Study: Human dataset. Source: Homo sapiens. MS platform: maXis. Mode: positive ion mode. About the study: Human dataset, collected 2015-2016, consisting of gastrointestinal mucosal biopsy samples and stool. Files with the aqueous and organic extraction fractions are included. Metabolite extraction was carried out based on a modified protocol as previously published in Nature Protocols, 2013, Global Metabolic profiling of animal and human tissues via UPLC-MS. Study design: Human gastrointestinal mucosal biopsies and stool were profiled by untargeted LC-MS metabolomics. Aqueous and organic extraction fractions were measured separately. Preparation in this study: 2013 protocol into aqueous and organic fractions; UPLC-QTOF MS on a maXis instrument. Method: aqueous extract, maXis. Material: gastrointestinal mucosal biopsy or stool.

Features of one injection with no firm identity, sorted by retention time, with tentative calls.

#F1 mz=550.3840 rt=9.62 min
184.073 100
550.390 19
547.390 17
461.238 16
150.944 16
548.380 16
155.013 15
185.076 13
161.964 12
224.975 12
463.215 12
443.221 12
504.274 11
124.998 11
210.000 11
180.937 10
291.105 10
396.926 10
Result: Tentative composition C28H57NO7P+. Some main peaks are unassigned, so the spectrum may be mixed.

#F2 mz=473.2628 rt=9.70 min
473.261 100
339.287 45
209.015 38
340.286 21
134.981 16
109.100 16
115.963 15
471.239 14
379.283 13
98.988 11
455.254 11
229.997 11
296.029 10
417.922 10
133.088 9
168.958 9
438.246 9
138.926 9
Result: Ion formula C22H43NaO7P+; adduct and structure open. This scan alone may not settle the call.

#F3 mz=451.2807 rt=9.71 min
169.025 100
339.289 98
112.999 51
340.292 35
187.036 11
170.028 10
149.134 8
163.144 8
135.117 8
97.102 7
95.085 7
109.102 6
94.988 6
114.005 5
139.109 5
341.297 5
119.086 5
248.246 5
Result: Tentatively CCCCCCCCC=CCCCCCCCC(=O)OCC(O)COP(=O)(O)OC or a related isomer (C22H43O7P, [M+H]+). Class: Glycerophospholipids. Estimated probability 0.51.
Assigned peaks: 95.085: C7H11+ | 97.102: C7H13+ | 109.102: C8H13+ | 112.999: CH6O4P+ | 119.086: C9H11+ | 135.117: C10H15+ | 169.025: C4H10O5P+ | 187.036: C4H12O6P+ | 339.289: C21H39O3+
Ranked candidates for C22H43O7P [M+H]+: CCCCCCCCC=CCCCCCCCC(=O)OCC(O)COP(=O)(O)OC, p=51% | CCCCCCCCC=CCCCCCCCC(=O)OC(CO)COP(=O)(O)OC, p=8% | none of these, p=41%

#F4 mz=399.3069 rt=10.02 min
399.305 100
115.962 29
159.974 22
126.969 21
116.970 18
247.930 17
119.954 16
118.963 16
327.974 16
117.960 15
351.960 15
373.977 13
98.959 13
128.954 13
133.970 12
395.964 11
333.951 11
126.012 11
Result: Tentative composition C21H44NaO5+. Another ion of the same compound would help confirm this. Some main peaks are unassigned, so the spectrum may be mixed.

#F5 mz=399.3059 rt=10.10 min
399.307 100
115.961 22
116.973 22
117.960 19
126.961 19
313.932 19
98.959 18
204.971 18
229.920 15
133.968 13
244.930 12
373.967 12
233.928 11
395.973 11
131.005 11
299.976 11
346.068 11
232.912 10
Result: Tentative composition C21H44NaO5+. Another ion of the same compound would help confirm this. Some main peaks are unassigned, so the spectrum may be mixed.

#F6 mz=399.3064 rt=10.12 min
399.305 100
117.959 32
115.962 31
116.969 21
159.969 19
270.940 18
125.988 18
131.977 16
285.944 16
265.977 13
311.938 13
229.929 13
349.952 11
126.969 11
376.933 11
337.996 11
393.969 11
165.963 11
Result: Tentative composition C21H44NaO5+. Another ion of the same compound would help confirm this. Some main peaks are unassigned, so the spectrum may be mixed.

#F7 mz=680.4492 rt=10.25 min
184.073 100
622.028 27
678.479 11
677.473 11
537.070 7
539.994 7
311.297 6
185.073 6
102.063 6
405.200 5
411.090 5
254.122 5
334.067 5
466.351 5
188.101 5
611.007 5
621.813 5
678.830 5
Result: Tentative composition C34H67NO10P+. Class: Glycerophospholipids. Estimated probability 0.80.
Assigned peaks: 184.073: C5H15NO4P+ | 254.122: C9H20NO7+ | 405.200: C19H34O7P+ | 466.351: C27H48NO5+

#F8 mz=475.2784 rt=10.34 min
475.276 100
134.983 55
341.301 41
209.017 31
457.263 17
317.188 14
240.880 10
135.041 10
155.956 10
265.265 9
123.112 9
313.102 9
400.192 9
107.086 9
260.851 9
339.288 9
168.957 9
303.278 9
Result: Ion C22H45NaO7P+, likely [M+Na]+ of C22H45O7P; structure open.

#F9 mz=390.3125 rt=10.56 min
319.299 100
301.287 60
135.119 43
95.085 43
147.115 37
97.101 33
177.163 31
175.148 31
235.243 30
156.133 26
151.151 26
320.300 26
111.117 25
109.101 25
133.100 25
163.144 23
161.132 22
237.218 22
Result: Fragments with one fitting formula: 111.117 C8H15+, 109.101 C8H13+, 97.101 C7H13+, 95.085 C7H11+. No confident formula. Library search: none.

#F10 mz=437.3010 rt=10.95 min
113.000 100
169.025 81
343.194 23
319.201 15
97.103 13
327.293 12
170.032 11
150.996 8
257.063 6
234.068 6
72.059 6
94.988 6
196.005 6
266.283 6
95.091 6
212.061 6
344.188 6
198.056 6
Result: Tentative composition C22H46O6P+. Estimated probability 0.66.
Assigned peaks: 113.000: CH6O4P+ | 169.025: C4H10O5P+ | 319.201: C16H32O4P+
Ranked candidates for C22H45O6P [M+H]+: 2-[2-[(Z)-octadec-9-enoxy]ethoxy]ethyl dihydrogen phosphate, CCCCCCCCC=CCCCCCCCCOCCOCCOP(=O)(O)O, p=8% | CCCCCCCCC=CCCCCCCCCOC(C(CO)OC)P(=O)(O)O, p=6% | none of these, p=86%

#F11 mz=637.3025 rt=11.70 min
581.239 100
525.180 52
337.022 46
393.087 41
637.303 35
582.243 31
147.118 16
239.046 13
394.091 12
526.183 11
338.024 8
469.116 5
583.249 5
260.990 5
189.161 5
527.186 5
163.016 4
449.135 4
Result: Tentative composition C33H51O8P2+. Estimated probability 0.58.
Assigned peaks: 147.118: C11H15+ | 239.046: C11H12O4P+ | 260.990: C5H11O8P2+ | 393.087: C15H23O8P2+ | 469.116: C21H27O8P2+ | 525.180: C25H35O8P2+ | 581.239: C29H43O8P2+ loss of C4H8 | 637.303: C33H51O8P2+ precursor
Ranked candidates for C33H50O8P2 [M+H]+: CC(C)(C)c1ccc(OP2(=O)OCC3(CO2)COP(=O)(Oc2ccc(C(C)(C)C)cc2C(C)(C)C)OC3)c(C(C)(C)C)c1, p=47% | none of these, p=53%

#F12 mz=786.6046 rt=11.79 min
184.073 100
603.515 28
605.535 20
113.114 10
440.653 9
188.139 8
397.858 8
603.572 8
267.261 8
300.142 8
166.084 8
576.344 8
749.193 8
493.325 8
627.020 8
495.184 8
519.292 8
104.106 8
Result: Ion formula C44H85NO8P+; adduct and structure open. Class: Glycerophospholipids. This scan alone may not settle the call. Estimated probability 0.91.
Assigned peaks: 104.106: C5H14NO+ | 184.073: C5H15NO4P+ | 493.325: C25H50O7P+

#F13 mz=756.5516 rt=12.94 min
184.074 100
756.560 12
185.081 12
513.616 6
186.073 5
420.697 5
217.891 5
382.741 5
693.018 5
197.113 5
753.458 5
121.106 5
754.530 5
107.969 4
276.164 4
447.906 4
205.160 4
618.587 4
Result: Ion C42H79NO8P+, likely [M+H]+ of C42H78NO8P; structure open. Class: Glycerophospholipids. Estimated probability 0.92.
Assigned peaks: 185.081: C9H13O4+ | 205.160: C14H21O+ | 756.560: C42H79NO8P+ precursor

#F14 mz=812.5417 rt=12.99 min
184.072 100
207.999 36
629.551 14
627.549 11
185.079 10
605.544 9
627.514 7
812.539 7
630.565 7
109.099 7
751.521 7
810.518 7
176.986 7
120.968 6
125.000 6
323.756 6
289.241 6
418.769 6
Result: Ion C44H79NO10P+, likely [M+H]+ of C44H78NO10P; structure open. Class: Glycerophospholipids. Estimated probability 0.87.
Assigned peaks: 120.968: C2H2O4P+ | 125.000: C2H6O4P+ | 184.072: C5H15NO4P+ | 207.999: C5H7NO6P+ | 629.551: C41H73O4+ | 812.539: C44H79NO10P+ precursor

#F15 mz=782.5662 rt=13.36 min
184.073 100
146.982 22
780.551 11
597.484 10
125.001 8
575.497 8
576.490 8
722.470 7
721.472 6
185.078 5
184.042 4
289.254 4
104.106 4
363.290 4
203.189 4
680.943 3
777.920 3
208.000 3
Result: Tentative composition C44H81NO8P+. Class: Glycerophospholipids. Estimated probability 0.70.
Assigned peaks: 104.106: C5H14NO+ | 184.073: C5H15NO4P+ | 289.254: C20H33O+

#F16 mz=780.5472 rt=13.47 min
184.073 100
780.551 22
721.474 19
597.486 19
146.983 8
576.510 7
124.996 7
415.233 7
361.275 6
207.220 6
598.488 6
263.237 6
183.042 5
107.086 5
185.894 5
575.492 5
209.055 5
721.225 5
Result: Ion C44H79NO8P+, likely [M+H]+ of C44H78NO8P; structure open. Class: Glycerophospholipids. Estimated probability 0.74.
Assigned peaks: 107.086: C8H11+ | 146.983: C4H4O4P+ | 184.073: C5H15NO4P+ | 263.237: C18H31O+ | 721.474: C41H70O8P+ loss of C3H9N | 780.551: C44H79NO8P+ precursor

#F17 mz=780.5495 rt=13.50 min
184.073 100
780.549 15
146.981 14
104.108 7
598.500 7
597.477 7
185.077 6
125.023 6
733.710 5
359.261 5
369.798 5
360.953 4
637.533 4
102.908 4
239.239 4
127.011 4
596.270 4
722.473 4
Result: Ion C44H79NO8P+, likely [M+H]+ of C44H78NO8P; structure open. Class: Glycerophospholipids. Estimated probability 0.94.
Assigned peaks: 125.023: C6H5O3+ | 184.073: C5H15NO4P+ | 637.533: C39H74O4P+ | 780.549: C44H79NO8P+ precursor

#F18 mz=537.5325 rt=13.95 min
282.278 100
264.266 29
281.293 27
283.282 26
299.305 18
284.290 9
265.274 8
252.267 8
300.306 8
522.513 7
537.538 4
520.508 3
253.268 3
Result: Tentative composition C34H69N2O2+. Estimated probability 0.63.
Assigned peaks: 252.267: C17H34N+ | 264.266: C18H34N+ | 281.293: C18H37N2+ | 282.278: C18H36NO+ | 299.305: C18H39N2O+ | 537.538: C34H69N2O2+ precursor
Ranked candidates for C34H68N2O2 [M+H]+: N-[2-(hexadecanoylamino)ethyl]hexadecanamide, CCCCCCCCCCCCCCCC(=O)NCCNC(=O)CCCCCCCCCCCCCCC, p=33% | N-(2-aminoethyl)-N-hexadecanoylhexadecanamide, CCCCCCCCCCCCCCCC(=O)N(CCN)C(=O)CCCCCCCCCCCCCCC, p=4% | none of these, p=63%

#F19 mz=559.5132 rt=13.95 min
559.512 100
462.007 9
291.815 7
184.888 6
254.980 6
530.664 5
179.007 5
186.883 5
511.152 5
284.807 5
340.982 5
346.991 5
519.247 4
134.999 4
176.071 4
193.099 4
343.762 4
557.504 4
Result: Tentative composition C34H68N2NaO2+. Another ion of the same compound would help confirm this.

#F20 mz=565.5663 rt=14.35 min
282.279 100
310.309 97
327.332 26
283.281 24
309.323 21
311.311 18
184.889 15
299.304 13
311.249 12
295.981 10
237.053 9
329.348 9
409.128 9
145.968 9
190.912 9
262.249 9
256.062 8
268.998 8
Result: Tentative composition C36H73N2O2+. Estimated probability 0.58.
Assigned peaks: 282.279: C18H36NO+ | 299.304: C18H39N2O+ | 309.323: C20H41N2+ | 310.309: C20H40NO+
Ranked candidates for C36H72N2O2 [M+H]+: N-[2-(hexadecanoylamino)ethyl]octadecanamide, CCCCCCCCCCCCCCCCCC(=O)NCCNC(=O)CCCCCCCCCCCCCCC, p=27% | N-[4-(hexadecanoylamino)butyl]hexadecanamide, CCCCCCCCCCCCCCCC(=O)NCCCCNC(=O)CCCCCCCCCCCCCCC, p=9% | none of these, p=64%

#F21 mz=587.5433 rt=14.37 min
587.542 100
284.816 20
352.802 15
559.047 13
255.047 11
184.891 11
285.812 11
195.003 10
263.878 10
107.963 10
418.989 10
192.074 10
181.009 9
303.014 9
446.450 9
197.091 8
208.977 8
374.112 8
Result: Tentative composition C36H72N2NaO2+. Another ion of the same compound would help confirm this.

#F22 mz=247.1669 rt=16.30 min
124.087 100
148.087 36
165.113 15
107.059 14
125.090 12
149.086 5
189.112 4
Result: Tentative composition C12H19N6+. Estimated probability 0.74.
Assigned peaks: 107.059: C6H7N2+ | 124.087: C6H10N3+ | 148.087: C8H10N3+ loss of C4H9N3 | 165.113: C8H13N4+ loss of C4H6N2 | 189.112: C10H13N4+ loss of C2H6N2

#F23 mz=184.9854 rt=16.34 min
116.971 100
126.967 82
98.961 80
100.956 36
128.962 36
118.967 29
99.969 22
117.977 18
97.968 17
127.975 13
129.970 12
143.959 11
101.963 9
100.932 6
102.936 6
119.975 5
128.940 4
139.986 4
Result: Likely inorganic or metal-containing ion. Estimated probability 0.80.
